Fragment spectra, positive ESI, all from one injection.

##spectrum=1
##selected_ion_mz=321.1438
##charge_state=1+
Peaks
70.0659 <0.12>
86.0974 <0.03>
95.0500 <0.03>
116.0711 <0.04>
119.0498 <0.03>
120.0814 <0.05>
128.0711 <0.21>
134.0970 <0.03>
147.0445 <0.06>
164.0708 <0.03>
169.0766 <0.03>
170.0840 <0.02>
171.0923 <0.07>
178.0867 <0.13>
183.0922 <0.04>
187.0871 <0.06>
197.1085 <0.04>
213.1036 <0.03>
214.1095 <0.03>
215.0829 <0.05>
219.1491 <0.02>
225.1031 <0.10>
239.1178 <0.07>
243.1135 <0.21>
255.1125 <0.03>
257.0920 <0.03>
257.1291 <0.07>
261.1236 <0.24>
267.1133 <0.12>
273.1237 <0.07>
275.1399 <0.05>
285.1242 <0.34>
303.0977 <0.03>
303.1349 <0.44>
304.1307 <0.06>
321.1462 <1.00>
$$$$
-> Neutral losses: H2O to 303.1349, 2 H2O to 285.1242, 3 H2O to 267.1133, C2H4O2 to 261.1236. Main product ions: 303.1349 C16H19N2O4+, 285.1242 C16H17N2O3+, 261.1236 C14H17N2O3+. Ion formula probably C16H21N2O5+. Eluted at 470 s.

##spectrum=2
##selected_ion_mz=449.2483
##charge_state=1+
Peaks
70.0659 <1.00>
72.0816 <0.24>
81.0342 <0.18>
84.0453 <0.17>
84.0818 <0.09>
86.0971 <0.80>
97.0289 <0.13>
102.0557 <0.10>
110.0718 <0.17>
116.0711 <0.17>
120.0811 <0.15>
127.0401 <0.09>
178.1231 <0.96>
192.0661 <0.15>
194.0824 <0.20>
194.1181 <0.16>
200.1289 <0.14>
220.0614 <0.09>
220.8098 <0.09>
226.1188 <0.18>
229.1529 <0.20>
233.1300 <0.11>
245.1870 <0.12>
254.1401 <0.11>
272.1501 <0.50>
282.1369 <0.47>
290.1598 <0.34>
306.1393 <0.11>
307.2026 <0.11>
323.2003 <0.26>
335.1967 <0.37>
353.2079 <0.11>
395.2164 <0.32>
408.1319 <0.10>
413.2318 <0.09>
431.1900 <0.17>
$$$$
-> Low-mass fragments fit 120.0811 C8H10N+, 116.0711 C5H10NO2+, 110.0718 C5H8N3+, 86.0971 C5H12N+, 84.0453 C4H6NO+, 81.0342 C5H5O+, 72.0816 C4H10N+, 70.0659 C4H8N+. Often a marker: 110.0718 (histidine immonium), 86.0971 (leucine or isoleucine immonium), 84.0453 (glutamate or glutamine fragment); isomers are possible. Eluted at 471 s.

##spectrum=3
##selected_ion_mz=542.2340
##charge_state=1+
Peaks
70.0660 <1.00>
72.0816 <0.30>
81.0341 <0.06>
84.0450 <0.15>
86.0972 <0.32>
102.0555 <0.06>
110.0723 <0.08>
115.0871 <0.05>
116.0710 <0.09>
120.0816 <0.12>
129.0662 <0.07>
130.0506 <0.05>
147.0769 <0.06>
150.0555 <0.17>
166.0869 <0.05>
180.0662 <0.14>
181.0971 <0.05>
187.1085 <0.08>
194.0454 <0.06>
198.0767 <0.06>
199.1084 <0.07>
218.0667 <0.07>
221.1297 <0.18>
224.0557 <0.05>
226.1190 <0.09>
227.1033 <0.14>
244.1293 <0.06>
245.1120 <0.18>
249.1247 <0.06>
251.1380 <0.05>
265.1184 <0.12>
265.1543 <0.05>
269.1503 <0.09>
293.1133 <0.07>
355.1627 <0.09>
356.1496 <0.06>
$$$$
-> Low-mass fragments fit 129.0662 C5H9N2O2+, 120.0816 C8H10N+, 116.0710 C5H10NO2+, 110.0723 C5H8N3+, 86.0972 C5H12N+, 84.0450 C4H6NO+, 72.0816 C4H10N+, 70.0660 C4H8N+. Often a marker: 86.0972 (leucine or isoleucine immonium), 84.0450 (glutamate or glutamine fragment), 70.0660 (proline immonium); isomers are possible. Eluted at 471 s.

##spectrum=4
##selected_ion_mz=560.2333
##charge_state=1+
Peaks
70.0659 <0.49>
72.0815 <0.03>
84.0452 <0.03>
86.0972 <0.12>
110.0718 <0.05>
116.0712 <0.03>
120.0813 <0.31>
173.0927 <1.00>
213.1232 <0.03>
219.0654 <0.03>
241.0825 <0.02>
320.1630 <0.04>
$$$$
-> Peaks explained: 173.0927 C7H13N2O3+, 120.0813 C8H10N+, 86.0972 C5H12N+, 70.0659 C4H8N+. Likely formula C26H33N5O9 ([M+H]+, ion C26H34N5O9+). Eluted at 470 s.
Structure candidates for C26H33N5O9 [M+H]+, most likely first: 21% O=C(O)CCC(NC(=O)C1CCC(=O)N1)C(=O)NC(Cc1ccccc1)C(=O)N1CCCC1C(=O)NCC(=O)O (in silico) | 79% something else

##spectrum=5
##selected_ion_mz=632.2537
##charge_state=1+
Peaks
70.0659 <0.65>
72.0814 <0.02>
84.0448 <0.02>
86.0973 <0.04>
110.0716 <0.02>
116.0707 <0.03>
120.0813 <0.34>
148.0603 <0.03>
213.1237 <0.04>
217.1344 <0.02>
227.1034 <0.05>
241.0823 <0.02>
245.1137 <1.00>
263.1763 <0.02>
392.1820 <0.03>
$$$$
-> Low-mass fragments fit 120.0813 C8H10N+, 70.0659 C4H8N+. Often a marker: 120.0813 (phenylalanine immonium), 70.0659 (proline immonium); isomers are possible. Eluted at 470 s.

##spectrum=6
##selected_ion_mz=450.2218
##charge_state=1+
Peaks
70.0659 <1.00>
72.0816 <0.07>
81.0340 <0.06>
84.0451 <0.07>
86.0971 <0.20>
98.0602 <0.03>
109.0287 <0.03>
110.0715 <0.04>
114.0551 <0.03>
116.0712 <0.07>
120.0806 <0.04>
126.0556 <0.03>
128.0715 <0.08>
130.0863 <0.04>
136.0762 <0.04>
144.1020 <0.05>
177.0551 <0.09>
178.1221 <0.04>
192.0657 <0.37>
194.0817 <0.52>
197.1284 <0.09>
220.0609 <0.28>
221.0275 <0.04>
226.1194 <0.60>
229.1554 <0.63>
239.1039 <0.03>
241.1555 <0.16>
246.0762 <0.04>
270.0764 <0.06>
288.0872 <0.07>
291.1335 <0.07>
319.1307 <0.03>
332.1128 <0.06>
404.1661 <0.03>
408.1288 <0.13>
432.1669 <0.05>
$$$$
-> Low-mass fragments fit 128.0715 C6H10NO2+, 116.0712 C5H10NO2+, 86.0971 C5H12N+, 84.0451 C4H6NO+, 81.0340 C5H5O+, 72.0816 C4H10N+, 70.0659 C4H8N+. Often a marker: 86.0971 (leucine or isoleucine immonium), 70.0659 (proline immonium); isomers are possible. Eluted at 471 s.

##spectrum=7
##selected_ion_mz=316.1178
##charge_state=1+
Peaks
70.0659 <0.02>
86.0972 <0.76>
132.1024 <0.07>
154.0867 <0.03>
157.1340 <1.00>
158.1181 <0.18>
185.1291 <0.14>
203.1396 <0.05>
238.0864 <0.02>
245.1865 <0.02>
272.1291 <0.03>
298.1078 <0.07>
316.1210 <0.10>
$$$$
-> Ion formula probably C17H18NO5+. Another ion of the same compound would help confirm this. Much of the strong signal is not assigned to this ion. Eluted at 471 s.

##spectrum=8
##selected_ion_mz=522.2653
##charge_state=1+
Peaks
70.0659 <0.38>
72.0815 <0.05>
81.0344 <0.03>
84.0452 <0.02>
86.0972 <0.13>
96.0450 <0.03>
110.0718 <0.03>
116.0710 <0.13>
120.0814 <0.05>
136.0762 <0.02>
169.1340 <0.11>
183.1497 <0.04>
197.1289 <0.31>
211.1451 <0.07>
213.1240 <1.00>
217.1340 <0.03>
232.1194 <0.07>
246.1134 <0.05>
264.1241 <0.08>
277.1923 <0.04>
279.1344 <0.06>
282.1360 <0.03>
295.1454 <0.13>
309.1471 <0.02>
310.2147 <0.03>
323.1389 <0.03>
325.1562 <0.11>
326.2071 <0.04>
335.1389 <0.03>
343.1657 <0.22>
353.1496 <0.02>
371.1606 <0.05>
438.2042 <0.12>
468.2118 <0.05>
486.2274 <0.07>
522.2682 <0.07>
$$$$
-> Low-mass fragments fit 169.1340 C9H17N2O+, 120.0814 C8H10N+, 116.0710 C5H10NO2+, 86.0972 C5H12N+, 72.0815 C4H10N+, 70.0659 C4H8N+. Often a marker: 70.0659 (proline immonium); isomers are possible. Eluted at 471 s.

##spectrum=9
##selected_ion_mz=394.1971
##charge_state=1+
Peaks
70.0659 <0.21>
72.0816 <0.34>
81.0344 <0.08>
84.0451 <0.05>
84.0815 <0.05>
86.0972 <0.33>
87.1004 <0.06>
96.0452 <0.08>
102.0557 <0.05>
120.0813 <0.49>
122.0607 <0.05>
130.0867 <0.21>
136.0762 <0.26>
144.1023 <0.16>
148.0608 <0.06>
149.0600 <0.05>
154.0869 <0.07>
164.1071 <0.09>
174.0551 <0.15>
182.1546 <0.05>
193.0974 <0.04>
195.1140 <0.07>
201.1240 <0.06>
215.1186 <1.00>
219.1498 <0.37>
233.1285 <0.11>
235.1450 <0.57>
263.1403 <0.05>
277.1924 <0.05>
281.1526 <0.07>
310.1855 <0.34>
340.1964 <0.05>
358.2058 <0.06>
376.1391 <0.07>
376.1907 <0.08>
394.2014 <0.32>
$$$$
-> Likely formula C19H27N3O6 ([M+H]+, ion C19H28N3O6+). Eluted at 471 s.
Structure candidates for C19H27N3O6 [M+H]+, most likely first: 6% Val-Phe-Glu, CC(C)C(N)C(=O)NC(Cc1ccccc1)C(=O)NC(CCC(=O)O)C(=O)O | 4% Val-Glu-Phe, CC(C)C(N)C(=O)NC(CCC(=O)O)C(=O)NC(Cc1ccccc1)C(=O)O | 3% Phe-Val-Glu, CC(C)C(NC(=O)C(N)Cc1ccccc1)C(=O)NC(CCC(=O)O)C(=O)O | 87% something else

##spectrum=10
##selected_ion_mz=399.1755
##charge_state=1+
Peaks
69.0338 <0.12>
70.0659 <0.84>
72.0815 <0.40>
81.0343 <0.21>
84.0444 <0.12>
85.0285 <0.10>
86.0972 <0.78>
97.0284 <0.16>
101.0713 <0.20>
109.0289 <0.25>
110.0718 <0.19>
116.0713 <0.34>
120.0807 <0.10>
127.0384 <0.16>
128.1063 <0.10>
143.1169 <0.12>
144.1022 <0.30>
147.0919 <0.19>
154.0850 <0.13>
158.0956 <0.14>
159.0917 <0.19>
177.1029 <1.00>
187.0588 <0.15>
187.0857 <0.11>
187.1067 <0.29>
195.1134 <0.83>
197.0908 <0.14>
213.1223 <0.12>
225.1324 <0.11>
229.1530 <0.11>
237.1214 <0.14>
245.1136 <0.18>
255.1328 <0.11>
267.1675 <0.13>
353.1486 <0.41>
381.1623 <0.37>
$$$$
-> Ion formula probably C18H27N2O8+. Another ion of the same compound would help confirm this. Eluted at 470 s.

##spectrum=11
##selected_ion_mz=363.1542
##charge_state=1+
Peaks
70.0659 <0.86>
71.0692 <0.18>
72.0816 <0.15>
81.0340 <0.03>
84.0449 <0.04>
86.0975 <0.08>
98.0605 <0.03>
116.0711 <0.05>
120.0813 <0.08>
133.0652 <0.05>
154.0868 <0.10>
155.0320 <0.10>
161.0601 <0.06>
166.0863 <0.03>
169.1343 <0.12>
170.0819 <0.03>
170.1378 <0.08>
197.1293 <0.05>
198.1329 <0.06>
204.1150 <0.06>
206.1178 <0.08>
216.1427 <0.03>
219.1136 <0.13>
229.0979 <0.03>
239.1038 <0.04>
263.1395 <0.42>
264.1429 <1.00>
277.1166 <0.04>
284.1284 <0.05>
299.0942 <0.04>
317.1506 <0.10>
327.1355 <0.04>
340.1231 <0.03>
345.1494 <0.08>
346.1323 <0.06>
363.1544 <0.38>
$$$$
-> Neutral losses: CH2O2 to 317.1506. Ion formula probably C18H23N2O6+. Another ion of the same compound would help confirm this. Eluted at 470 s.

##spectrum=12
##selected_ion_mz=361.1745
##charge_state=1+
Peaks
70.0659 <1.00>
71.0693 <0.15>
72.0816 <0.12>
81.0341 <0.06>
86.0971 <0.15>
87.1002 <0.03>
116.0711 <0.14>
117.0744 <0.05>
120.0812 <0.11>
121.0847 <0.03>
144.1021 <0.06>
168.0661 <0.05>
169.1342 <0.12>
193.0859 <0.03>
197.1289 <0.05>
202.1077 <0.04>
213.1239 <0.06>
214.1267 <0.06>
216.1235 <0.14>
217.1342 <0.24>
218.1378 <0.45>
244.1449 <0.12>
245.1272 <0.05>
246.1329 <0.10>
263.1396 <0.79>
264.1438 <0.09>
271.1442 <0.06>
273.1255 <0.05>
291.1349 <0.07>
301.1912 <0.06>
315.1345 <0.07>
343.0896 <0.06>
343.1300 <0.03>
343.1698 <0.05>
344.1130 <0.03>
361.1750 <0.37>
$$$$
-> Low-mass fragments fit 169.1342 C9H17N2O+, 144.1021 C7H14NO2+, 120.0812 C8H10N+, 116.0711 C5H10NO2+, 86.0971 C5H12N+, 81.0341 C5H5O+, 72.0816 C4H10N+, 70.0659 C4H8N+. Often a marker: 86.0971 (leucine or isoleucine immonium), 70.0659 (proline immonium); isomers are possible. Eluted at 470 s.

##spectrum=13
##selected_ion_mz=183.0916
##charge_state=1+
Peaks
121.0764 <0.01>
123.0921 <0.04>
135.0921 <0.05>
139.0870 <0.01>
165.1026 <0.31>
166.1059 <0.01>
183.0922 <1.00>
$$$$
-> Low-mass fragments fit 135.0921 C8H11N2+. Eluted at 470 s.

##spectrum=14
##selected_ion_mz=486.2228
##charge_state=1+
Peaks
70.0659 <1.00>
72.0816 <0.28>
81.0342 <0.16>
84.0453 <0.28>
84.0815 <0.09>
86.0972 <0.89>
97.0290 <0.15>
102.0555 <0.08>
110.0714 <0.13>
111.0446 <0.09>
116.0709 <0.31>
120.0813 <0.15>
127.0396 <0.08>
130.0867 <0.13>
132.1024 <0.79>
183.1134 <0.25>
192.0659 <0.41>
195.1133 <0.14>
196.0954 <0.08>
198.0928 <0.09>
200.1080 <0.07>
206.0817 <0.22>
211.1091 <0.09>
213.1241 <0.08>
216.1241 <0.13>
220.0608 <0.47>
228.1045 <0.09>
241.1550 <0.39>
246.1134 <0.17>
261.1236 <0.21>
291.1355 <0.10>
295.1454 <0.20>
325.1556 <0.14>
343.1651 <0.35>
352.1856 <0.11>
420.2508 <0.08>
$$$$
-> Low-mass fragments fit 132.1024 C6H14NO2+, 120.0813 C8H10N+, 116.0709 C5H10NO2+, 86.0972 C5H12N+, 84.0453 C4H6NO+, 81.0342 C5H5O+, 72.0816 C4H10N+, 70.0659 C4H8N+. Often a marker: 120.0813 (phenylalanine immonium), 86.0972 (leucine or isoleucine immonium), 84.0453 (glutamate or glutamine fragment); isomers are possible. Ranked ion formulas (unconfirmed): C25H32N3O7+, score 0.41. Eluted at 471 s.

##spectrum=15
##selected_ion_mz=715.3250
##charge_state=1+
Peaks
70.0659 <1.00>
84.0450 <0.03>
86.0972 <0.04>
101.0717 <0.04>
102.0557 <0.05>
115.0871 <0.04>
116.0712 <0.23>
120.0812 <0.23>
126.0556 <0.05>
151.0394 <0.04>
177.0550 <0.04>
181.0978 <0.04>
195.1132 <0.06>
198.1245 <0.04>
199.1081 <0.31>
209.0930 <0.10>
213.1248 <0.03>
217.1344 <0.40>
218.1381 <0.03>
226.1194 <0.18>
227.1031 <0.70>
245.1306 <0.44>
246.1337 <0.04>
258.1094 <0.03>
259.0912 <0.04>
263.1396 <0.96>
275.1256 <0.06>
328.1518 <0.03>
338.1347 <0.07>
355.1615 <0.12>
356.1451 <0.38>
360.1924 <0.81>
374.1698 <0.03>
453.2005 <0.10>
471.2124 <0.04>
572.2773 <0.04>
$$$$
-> Low-mass fragments fit 120.0812 C8H10N+, 116.0712 C5H10NO2+, 102.0557 C4H8NO2+, 70.0659 C4H8N+. Often a marker: 120.0812 (phenylalanine immonium), 70.0659 (proline immonium); isomers are possible. Eluted at 470 s.

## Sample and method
Source given for the study: cereal vinegar sediment (food)
Acquired on: Q Exactive HF-X
Method: positive mode, HSS T3, Q Exactive HF-X
Material: cereal vinegar sediment
Extract: 80% methanol
Title: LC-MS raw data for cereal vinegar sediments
